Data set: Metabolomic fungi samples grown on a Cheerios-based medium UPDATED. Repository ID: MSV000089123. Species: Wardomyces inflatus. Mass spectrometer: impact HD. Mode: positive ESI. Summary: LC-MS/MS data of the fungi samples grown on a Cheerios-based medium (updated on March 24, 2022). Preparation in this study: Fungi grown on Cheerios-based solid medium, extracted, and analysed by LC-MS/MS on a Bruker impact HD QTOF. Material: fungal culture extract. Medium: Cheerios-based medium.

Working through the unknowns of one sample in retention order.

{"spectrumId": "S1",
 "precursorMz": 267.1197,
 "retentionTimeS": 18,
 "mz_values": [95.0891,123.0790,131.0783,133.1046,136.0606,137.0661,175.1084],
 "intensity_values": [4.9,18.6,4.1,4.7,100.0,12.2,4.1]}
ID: Tentative composition C10H15N6O3+. This scan alone may not settle the call.
Chance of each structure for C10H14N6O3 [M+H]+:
2-(aminomethyl)-5-(6-aminopurin-9-yl)oxolane-3,4-diol, NCC1OC(n2cnc3c(N)ncnc32)C(O)C1O (6%)
2'-Amino-2'-deoxyadenosine, Nc1ncnc2c1ncn2C1OC(CO)C(O)C1N (4%)
not listed (90%)
Peaks:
136.0606 C5H6N5+

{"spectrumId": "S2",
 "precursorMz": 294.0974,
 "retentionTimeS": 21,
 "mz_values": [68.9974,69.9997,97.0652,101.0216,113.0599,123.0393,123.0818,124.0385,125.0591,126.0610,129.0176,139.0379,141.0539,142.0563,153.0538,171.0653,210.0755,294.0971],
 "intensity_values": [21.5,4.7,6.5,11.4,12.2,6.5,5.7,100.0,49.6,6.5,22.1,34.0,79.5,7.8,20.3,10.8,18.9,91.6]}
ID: Tentative formulas, best first: C14H16NO6+ (76% of fragment height). Top candidate: [M+H]+ of C14H15NO6. Under C14H16NO6+: peaks explained: 210.0755 C10H12NO4+, 171.0653 C8H11O4+, 153.0538 C8H9O3+, 141.0539 C7H9O3+, 139.0379 C7H7O3+, 129.0176 C5H5O4+, 125.0591 C7H9O2+, 124.0385 C6H6NO2+, 113.0599 C6H9O2+, 97.0652 C6H9O+, 68.9974 C3HO2+. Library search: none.

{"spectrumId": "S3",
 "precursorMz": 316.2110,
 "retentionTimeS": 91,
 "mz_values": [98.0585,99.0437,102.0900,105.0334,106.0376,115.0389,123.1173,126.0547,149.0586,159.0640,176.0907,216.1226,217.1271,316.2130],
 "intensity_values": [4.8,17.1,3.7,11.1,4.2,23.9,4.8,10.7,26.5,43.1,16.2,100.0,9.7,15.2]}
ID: [M+H]+ of C16H29NO5; a weak lead is COC(=O)CCC(=O)OCCN1C(C)(C)CC(O)CC1(C)C or something close to it.
Chance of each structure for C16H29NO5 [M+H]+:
COC(=O)CCC(=O)OCCN1C(C)(C)CC(O)CC1(C)C (41%)
C=C(CC(=O)OC)OOCCN1C(C)(C)CC(O)CC1(C)C (7%)
COC(=O)CCC(=O)OCCN1C(C)(C)CCC(O)C1(C)C (5%)
not listed (47%)
Peaks:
316.2130 C16H30NO5+ (precursor)
216.1226 C10H18NO4+
176.0907 C7H14NO4+
159.0640 C7H11O4+
149.0586 C9H9O2+
126.0547 C6H8NO2+
123.1173 C9H15+
115.0389 C5H7O3+
105.0334 C7H5O+
99.0437 C5H7O2+

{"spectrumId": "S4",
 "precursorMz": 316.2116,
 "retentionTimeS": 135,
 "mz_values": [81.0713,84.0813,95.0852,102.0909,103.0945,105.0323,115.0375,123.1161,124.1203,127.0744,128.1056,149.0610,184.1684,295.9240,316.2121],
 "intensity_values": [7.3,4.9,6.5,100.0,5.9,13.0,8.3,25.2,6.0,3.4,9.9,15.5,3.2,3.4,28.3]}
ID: Likely formula C16H29NO5 ([M+H]+, ion C16H30NO5+). Class: Fatty Acyls.
Chance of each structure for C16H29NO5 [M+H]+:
COC(=O)CCC(=O)OCCN1C(C)(C)CC(O)CC1(C)C (21%)
COC(=O)CCC(=O)OC1CC(C)(C)N(CCO)C(C)(C)C1 (in silico) (6%)
not listed (73%)
Peaks:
316.2121 C16H30NO5+ (precursor)
128.1056 C7H14NO+
123.1161 C9H15+
115.0375 C5H7O3+
105.0323 C7H5O+
102.0909 C5H12NO+
95.0852 C7H11+
84.0813 C5H10N+

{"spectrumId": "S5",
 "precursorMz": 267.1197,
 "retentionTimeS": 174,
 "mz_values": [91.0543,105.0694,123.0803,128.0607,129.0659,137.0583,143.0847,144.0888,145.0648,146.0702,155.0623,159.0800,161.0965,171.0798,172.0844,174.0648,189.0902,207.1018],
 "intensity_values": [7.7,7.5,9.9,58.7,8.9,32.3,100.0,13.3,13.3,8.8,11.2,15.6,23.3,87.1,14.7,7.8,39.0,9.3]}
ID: Tentative composition C12H20NaO5+. This ion alone may not settle the call.
Peaks:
207.1018 C12H15O3+ loss of H5NaO2
189.0902 C12H13O2+ loss of H7NaO3
171.0798 C12H11O+ loss of H9NaO4
161.0965 C11H13O+
159.0800 C11H11O+
145.0648 C10H9O+
143.0847 C11H11+
128.0607 C10H8+•
105.0694 C8H9+
91.0543 C7H7+

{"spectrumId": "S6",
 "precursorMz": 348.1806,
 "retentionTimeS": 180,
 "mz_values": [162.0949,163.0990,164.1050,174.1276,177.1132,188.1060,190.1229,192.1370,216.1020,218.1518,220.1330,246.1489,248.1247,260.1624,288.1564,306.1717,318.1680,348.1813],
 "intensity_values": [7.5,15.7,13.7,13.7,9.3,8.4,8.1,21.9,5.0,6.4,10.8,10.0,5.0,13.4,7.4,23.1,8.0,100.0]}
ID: Tentative composition C19H26NO5+.
Peaks:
348.1813 C19H26NO5+ (precursor)
318.1680 C18H24NO4+ loss of CH2O
306.1717 C17H24NO4+ loss of C2H2O
260.1624 C16H22NO2+ loss of C3H4O3
246.1489 C15H20NO2+
220.1330 C13H18NO2+
218.1518 C14H20NO+
216.1020 C13H14NO2+
192.1370 C12H18NO+
190.1229 C12H16NO+
188.1060 C12H14NO+
174.1276 C12H16N+
163.0990 C10H13NO+•

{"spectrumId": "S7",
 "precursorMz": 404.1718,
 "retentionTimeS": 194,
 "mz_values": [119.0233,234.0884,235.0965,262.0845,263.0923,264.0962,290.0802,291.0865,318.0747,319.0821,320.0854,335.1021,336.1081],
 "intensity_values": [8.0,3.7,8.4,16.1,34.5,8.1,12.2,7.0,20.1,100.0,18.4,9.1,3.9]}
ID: No confident formula. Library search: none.

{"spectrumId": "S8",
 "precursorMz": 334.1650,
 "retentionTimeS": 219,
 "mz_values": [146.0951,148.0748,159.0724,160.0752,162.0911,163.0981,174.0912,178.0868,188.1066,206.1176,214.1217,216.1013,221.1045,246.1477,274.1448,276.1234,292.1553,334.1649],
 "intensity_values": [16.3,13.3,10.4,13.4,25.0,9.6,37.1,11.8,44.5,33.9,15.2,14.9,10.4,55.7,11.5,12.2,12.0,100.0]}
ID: Likely formula C18H23NO5 ([M+H]+, ion C18H24NO5+).
Peaks:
334.1649 C18H24NO5+ (precursor)
292.1553 C16H22NO4+ loss of C2H2O
276.1234 C15H18NO4+ loss of C3H6O
274.1448 C16H20NO3+ loss of C2H4O2
246.1477 C15H20NO2+ loss of C3H4O3
221.1045 C12H15NO3+•
216.1013 C13H14NO2+
214.1217 C14H16NO+
206.1176 C12H16NO2+
188.1066 C12H14NO+
178.0868 C10H12NO2+
174.0912 C11H12NO+
163.0981 C10H13NO+•
162.0911 C10H12NO+
160.0752 C10H10NO+
148.0748 C9H10NO+
146.0951 C10H12N+

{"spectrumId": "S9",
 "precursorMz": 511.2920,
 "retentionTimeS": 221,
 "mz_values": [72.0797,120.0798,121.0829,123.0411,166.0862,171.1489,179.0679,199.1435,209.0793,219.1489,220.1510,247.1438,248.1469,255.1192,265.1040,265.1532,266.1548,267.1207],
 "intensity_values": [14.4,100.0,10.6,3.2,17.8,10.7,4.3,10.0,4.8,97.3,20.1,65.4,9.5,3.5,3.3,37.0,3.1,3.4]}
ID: [M+H]+ of C28H38N4O5; a weak lead is Bilaid A, CC(C)C(NC(=O)C(N)Cc1ccccc1)C(=O)NC(C(=O)NC(Cc1ccccc1)C(=O)O)C(C)C or something close to it.
Chance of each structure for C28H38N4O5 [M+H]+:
Bilaid A, CC(C)C(NC(=O)C(N)Cc1ccccc1)C(=O)NC(C(=O)NC(Cc1ccccc1)C(=O)O)C(C)C (69%)
not listed (31%)
Peaks:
265.1532 C14H21N2O3+
247.1438 C14H19N2O2+
219.1489 C13H19N2O+
199.1435 C10H19N2O2+
171.1489 C9H19N2O+
166.0862 C9H12NO2+
120.0798 C8H10N+
72.0797 C4H10N+

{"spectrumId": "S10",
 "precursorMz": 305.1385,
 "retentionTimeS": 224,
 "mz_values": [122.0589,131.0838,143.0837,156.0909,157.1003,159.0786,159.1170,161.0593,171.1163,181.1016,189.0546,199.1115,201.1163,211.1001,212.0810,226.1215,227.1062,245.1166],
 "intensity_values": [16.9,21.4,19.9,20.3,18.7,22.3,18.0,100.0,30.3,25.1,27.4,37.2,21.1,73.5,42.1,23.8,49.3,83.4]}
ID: Likely formula C17H20O5 ([M+H]+, ion C17H21O5+).
Chance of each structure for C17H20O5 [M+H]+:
CC(=O)OC1c2c(C)coc2C(=O)C23OC2CCC(C)C13C (25%)
not listed (75%)
Peaks:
245.1166 C15H17O3+ loss of C2H4O2
227.1062 C15H15O2+ loss of C2H6O3
199.1115 C14H15O+
189.0546 C11H9O3+
181.1016 C14H13+
171.1163 C13H15+
161.0593 C10H9O2+
159.1170 C12H15+
157.1003 C12H13+

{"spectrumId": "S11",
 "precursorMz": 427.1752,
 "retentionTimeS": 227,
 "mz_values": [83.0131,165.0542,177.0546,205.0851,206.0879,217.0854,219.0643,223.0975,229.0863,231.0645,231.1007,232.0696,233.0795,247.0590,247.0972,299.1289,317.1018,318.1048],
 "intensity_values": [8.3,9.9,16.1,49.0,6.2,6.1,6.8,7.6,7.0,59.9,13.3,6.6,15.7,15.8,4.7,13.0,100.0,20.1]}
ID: Likely formula C22H28O7 ([M+Na]+, ion C22H28NaO7+). This scan alone may not settle the call.
Chance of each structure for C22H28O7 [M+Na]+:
Asteltoxin C, COc1cc(=O)oc(C=CC=CC=CC2OC3OC(C)C(C)(O)C3(C)C2O)c1C (32%)
not listed (68%)
Peaks:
317.1018 C17H17O6+
299.1289 C18H19O4+
247.0972 C14H15O4+
231.1007 C14H15O3+
231.0645 C13H11O4+
229.0863 C14H13O3+
223.0975 C12H15O4+
219.0643 C12H11O4+
217.0854 C13H13O3+
205.0851 C12H13O3+
177.0546 C10H9O3+
165.0542 C9H9O3+
83.0131 C4H3O2+

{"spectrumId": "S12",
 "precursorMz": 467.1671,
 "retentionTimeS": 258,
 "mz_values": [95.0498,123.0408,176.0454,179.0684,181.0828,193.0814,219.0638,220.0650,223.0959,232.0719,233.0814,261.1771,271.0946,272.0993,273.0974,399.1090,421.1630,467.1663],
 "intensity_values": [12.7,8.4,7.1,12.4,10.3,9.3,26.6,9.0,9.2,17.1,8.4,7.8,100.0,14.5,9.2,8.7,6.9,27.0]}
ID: Tentative composition C24H28NaO8+.
Peaks:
467.1663 C24H28NaO8+ (precursor)
421.1630 C23H26NaO6+ loss of CH2O2
233.0814 C13H13O4+
223.0959 C12H15O4+
95.0498 C6H7O+

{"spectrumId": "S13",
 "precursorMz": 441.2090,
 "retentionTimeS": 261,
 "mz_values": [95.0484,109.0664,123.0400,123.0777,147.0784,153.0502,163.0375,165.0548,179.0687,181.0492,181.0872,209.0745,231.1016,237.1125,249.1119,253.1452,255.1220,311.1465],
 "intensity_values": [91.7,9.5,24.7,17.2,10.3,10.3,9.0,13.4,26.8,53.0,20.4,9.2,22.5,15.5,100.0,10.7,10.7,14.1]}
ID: No confident formula. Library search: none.

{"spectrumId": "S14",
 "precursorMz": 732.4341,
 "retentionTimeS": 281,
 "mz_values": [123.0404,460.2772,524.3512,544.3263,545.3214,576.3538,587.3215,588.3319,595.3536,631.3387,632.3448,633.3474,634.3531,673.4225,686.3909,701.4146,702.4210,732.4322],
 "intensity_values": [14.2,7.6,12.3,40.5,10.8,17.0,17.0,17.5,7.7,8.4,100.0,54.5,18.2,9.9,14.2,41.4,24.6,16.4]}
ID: Mass differences fit CH2O to 702.4210, C2H6O to 686.3909. No confident formula. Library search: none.

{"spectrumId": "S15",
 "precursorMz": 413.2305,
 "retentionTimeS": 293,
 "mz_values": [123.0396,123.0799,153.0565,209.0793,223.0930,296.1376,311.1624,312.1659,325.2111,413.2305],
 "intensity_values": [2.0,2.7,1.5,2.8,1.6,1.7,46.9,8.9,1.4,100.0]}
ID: Tentatively Mevastatin, CCC(C)C(=O)OC1CCC=C2C=CC(C)C(CCC3CC(O)CC(=O)O3)C21 (C23H34O5, [M+Na]+). Class: Lactones.
Chance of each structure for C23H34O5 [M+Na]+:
Mevastatin, CCC(C)C(=O)OC1CCC=C2C=CC(C)C(CCC3CC(O)CC(=O)O3)C21 (60%)
CCC(C)C(=O)OC1CC(C)C=C2C=CCC(CCC3CC(O)CC(=O)O3)C21 (14%)
CCC(C)C(=O)OC1CC(C)C=C2C=CC(C)C(CC3CC(O)CC(=O)O3)C21 (7%)
CCC(C)C(=O)OC12CCC(O)C=C1C=CC(C)C2CCC1CCCC(=O)O1 (3%)
not listed (16%)
